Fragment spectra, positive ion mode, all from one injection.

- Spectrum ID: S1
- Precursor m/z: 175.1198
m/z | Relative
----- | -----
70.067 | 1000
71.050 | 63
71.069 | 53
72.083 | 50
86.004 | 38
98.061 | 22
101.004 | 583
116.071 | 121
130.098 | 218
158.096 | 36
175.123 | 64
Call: Composition C6H15N4O2+; not identified further. A better scan would help confirm this. Some main peaks are unassigned, so the spectrum may be mixed. RT = 16 s

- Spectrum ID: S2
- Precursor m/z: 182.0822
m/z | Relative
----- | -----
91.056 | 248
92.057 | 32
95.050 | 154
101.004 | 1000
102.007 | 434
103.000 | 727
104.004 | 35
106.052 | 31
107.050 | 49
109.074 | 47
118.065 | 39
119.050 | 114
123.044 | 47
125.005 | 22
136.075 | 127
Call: Composition C9H12NO3+; not identified further. Some main peaks are unassigned, so the spectrum may be mixed. RT = 17 s

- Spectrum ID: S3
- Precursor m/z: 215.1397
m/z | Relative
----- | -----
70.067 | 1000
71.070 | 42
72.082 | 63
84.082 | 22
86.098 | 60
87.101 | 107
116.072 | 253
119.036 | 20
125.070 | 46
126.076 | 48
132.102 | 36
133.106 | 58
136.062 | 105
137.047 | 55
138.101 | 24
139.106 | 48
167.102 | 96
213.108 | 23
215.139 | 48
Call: Likely formula C10H18N2O3 ([M+H]+, ion C10H19N2O3+). RT = 21 s

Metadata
Source: Bacteroides thetaiotaomicron
Acquired on: impact HD
Sample metadata: setting: anaerobic; treatment: no compound mix (control); time: 48 h; strain: VPI-5482; medium: diluted BHI; material: bacterial culture; extract: methanol-water (1:1)
Project: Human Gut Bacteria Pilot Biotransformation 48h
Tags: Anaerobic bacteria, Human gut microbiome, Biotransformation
